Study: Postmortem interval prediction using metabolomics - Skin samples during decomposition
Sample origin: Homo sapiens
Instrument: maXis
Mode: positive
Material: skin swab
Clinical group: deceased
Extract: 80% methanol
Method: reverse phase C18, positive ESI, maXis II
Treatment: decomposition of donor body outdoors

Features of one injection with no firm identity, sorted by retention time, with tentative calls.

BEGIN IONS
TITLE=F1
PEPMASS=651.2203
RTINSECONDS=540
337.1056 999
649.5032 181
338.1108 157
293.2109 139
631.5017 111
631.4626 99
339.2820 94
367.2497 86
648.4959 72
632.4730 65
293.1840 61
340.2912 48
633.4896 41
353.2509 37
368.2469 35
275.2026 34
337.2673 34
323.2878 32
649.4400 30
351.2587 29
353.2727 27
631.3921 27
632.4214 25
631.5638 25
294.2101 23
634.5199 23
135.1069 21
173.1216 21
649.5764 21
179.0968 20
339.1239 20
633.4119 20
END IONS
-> Composition C36H36NaO10+; not identified further. A better scan would help confirm this.

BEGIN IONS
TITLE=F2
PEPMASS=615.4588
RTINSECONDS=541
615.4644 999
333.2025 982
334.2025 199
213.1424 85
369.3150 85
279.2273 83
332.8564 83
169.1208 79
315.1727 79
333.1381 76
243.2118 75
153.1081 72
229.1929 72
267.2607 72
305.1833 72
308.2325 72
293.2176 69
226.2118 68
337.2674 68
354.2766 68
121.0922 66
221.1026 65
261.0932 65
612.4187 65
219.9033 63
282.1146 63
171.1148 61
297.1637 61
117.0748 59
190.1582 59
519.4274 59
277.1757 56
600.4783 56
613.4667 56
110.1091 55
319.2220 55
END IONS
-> Best ion formula, uncertain: C36H64NaO6+.
Peaks:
221.1026 = C9H17O6+
243.2118 = C18H27+
277.1757 = C15H26NaO3+
279.2273 = C16H32NaO2+
319.2220 = C18H32NaO3+
615.4644 = C36H64NaO6+ (precursor)

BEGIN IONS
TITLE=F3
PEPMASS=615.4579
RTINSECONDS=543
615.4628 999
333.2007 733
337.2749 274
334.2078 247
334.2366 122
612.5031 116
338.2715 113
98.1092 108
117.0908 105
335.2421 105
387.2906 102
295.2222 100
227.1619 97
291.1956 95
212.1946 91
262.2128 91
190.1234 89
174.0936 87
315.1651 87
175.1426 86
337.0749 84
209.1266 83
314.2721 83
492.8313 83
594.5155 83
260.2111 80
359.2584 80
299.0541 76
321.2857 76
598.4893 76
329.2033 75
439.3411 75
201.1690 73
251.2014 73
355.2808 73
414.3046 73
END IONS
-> Best ion formula, uncertain: C36H64NaO6+.
Peaks:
117.0908 = C6H13O2+
251.2014 = C16H27O2+
295.2222 = C16H32NaO3+
333.2007 = C18H30NaO4+
335.2421 = C17H35O6+
615.4628 = C36H64NaO6+ (precursor)
